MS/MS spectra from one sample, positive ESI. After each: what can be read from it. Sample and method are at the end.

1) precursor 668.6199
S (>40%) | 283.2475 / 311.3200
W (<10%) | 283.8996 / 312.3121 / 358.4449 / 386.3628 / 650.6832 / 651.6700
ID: Ion formula probably C41H82NO5+. A better scan would help confirm this. tR 23.9 min.

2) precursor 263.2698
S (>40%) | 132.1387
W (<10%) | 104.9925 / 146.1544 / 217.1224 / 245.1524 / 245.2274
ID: Ion formula probably C14H35N2O2+. (p = 0.74). tR 23.9 min.
Annotated peaks: 132.1387 = C7H18NO+ loss of C7H17NO

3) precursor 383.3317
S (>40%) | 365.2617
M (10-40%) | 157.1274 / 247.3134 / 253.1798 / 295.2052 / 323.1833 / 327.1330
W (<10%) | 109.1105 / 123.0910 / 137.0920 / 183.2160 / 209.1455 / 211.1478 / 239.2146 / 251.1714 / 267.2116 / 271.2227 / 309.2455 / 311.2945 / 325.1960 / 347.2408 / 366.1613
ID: Ion formula probably C27H43O+. A better scan would help confirm this. tR 24.0 min.

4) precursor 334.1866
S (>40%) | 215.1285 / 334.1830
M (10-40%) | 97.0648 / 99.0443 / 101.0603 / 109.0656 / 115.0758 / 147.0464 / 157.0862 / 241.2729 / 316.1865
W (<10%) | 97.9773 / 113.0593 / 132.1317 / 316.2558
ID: Ranked ion formulas (unconfirmed): C15H28NO7+ (56% of fragment height). If C15H28NO7+: main product ions: 215.1285 C11H19O4+, 157.0862 C8H13O3+, 115.0758 C6H11O2+, 113.0593 C6H9O2+, 109.0656 C7H9O+, 101.0603 C5H9O2+, 99.0443 C5H7O2+, 97.0648 C6H9O+. tR 24.0 min.

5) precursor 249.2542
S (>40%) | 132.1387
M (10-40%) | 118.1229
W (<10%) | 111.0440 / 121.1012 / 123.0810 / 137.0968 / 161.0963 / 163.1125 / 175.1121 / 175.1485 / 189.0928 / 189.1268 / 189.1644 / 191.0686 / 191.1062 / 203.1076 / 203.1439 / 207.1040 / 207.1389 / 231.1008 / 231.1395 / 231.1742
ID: Small ions: 132.1387 C7H18NO+, 118.1229 C6H16NO+. tR 24.0 min.

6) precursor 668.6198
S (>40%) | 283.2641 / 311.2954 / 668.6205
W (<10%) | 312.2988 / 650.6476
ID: Ion formula probably C41H82NO5+. tR 24.0 min.
Annotated peaks: 668.6205 = C41H82NO5+ precursor | 311.2954 = C20H39O2+ | 283.2641 = C18H35O2+

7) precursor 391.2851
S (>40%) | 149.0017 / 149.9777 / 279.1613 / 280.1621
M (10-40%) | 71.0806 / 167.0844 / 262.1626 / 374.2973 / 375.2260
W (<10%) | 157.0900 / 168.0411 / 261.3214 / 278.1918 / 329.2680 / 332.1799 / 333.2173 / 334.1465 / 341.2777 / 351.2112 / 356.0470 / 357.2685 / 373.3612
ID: Ion formula probably C24H39O4+. Some main peaks are unassigned, so the spectrum may be mixed. tR 24.1 min.

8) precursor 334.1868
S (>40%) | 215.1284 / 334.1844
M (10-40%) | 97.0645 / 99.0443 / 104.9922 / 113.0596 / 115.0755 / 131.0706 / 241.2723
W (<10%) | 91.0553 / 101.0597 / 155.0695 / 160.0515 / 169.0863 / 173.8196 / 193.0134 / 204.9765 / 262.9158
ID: Ion formula probably C15H28NO7+. This spectrum alone may not be enough to confirm it. (p = 0.82). tR 24.1 min.
Annotated peaks: 334.1844 = C15H28NO7+ precursor | 215.1284 = C11H19O4+ loss of C4H9NO3 | 169.0863 = C9H13O3+ loss of C6H15NO4 | 131.0706 = C6H11O3+ | 115.0755 = C6H11O2+ | 113.0596 = C6H9O2+ | 101.0597 = C5H9O2+ | 99.0443 = C5H7O2+ | 97.0645 = C6H9O+ | 91.0553 = C7H7+

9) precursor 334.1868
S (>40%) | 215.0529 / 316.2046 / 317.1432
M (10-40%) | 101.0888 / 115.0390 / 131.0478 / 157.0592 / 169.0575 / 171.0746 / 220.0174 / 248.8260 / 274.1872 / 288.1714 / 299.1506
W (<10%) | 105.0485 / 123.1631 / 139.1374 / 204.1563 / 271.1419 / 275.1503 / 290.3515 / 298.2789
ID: Neutral losses: H2O + NH3 to 299.1506. Small ions: 115.0390 C5H7O3+. tR 24.1 min.

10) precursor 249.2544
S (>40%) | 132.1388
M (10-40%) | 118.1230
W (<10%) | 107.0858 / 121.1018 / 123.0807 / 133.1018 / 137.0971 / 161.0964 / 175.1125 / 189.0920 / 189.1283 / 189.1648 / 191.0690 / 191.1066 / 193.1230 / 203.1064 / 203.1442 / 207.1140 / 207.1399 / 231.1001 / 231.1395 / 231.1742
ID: Small ions: 132.1388 C7H18NO+, 118.1230 C6H16NO+. tR 24.2 min.

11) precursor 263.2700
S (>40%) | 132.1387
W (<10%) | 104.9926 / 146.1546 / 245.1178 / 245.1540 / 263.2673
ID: Ion formula probably C14H35N2O2+. (p = 0.74). tR 24.2 min.
Annotated peaks: 263.2673 = C14H35N2O2+ precursor | 132.1387 = C7H18NO+ loss of C7H17NO

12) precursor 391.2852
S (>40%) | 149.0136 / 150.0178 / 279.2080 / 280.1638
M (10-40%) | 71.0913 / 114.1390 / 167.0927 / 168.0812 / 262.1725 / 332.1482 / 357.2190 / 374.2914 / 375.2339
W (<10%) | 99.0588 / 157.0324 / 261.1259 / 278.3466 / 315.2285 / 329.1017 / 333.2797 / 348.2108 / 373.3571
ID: Ion formula C24H39O4+; adduct and structure open. A better scan would help confirm this. Some main peaks are unassigned, so the spectrum may be mixed. tR 24.2 min.

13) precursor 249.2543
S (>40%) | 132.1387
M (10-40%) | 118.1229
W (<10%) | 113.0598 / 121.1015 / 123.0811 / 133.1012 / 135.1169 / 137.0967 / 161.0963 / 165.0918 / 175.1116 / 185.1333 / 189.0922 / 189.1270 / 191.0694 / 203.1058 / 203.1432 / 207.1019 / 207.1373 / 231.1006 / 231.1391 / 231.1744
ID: Small ions: 132.1387 C7H18NO+, 118.1229 C6H16NO+. tR 24.3 min.

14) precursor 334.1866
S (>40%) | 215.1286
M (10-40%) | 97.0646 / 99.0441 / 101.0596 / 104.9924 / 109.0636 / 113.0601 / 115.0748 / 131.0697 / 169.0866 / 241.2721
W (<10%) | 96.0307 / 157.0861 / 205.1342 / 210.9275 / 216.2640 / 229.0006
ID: Ion formula probably C15H28NO7+. This spectrum alone may not be enough to confirm it. (p = 0.81). tR 24.3 min.
Annotated peaks: 215.1286 = C11H19O4+ loss of C4H9NO3 | 169.0866 = C9H13O3+ loss of C6H15NO4 | 157.0861 = C8H13O3+ loss of C7H15NO4 | 131.0697 = C6H11O3+ | 115.0748 = C6H11O2+ | 113.0601 = C6H9O2+ | 101.0596 = C5H9O2+ | 99.0441 = C5H7O2+ | 97.0646 = C6H9O+

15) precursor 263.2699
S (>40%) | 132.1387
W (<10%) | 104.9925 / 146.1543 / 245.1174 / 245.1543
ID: Ion formula probably C14H35N2O2+. (p = 0.74). tR 24.4 min.
Annotated peaks: 132.1387 = C7H18NO+ loss of C7H17NO

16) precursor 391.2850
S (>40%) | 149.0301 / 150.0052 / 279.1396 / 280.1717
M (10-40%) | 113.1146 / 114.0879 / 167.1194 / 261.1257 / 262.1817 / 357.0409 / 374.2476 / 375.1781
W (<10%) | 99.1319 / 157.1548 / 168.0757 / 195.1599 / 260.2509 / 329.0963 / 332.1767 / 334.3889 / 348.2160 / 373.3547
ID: Ion formula probably C24H39O4+. A better scan would help confirm this. Some main peaks are unassigned, so the spectrum may be mixed. tR 24.4 min.

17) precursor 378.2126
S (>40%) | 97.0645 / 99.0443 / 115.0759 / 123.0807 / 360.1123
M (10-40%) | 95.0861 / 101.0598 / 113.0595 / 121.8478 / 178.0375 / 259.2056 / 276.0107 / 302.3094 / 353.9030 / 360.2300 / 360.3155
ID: Ion formula probably C17H32NO8+. A better scan would help confirm this. (p = 0.77). tR 24.4 min.
Annotated peaks: 123.0807 = C8H11O+ | 115.0759 = C6H11O2+ | 113.0595 = C6H9O2+ | 101.0598 = C5H9O2+ | 99.0443 = C5H7O2+ | 97.0645 = C6H9O+ | 95.0861 = C7H11+

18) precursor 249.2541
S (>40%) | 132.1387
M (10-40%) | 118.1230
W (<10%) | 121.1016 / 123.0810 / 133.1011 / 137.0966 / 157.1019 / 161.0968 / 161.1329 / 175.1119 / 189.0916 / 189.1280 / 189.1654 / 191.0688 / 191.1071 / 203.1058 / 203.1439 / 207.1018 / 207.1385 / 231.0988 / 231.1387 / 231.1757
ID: Small ions: 132.1387 C7H18NO+, 118.1230 C6H16NO+. tR 24.5 min.

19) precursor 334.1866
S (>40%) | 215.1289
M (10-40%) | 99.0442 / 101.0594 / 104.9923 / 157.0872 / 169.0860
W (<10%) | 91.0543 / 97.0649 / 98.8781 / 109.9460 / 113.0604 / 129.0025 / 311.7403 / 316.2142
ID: Ranked ion formulas (unconfirmed): C15H28NO7+ (55% of fragment height). If C15H28NO7+: fragments: 215.1289 C11H19O4+, 169.0860 C9H13O3+, 157.0872 C8H13O3+, 129.0025 CH5O7+, 113.0604 C6H9O2+, 101.0594 C5H9O2+, 99.0442 C5H7O2+, 97.0649 C6H9O+, 91.0543 C7H7+. tR 24.5 min.

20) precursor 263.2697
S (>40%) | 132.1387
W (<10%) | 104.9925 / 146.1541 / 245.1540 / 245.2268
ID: Ion formula probably C14H35N2O2+. (p = 0.74). tR 24.5 min.
Annotated peaks: 132.1387 = C7H18NO+ loss of C7H17NO

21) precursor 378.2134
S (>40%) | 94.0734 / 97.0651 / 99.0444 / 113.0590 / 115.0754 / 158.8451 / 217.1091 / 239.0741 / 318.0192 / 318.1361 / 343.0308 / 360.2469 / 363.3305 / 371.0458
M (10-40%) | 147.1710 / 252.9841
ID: Ion formula probably C17H32NO8+. tR 24.5 min.

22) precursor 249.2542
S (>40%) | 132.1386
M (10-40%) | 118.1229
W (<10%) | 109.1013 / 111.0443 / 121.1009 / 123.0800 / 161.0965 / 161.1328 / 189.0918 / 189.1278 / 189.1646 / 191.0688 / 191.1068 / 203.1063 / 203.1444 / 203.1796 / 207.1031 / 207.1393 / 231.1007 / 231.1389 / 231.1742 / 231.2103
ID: Small ions: 132.1386 C7H18NO+, 118.1229 C6H16NO+. tR 24.6 min.

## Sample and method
Instrument: LTQ Velos ETD
Run type: blank
Method: LC-MS/MS lipidomics positive mode
Study: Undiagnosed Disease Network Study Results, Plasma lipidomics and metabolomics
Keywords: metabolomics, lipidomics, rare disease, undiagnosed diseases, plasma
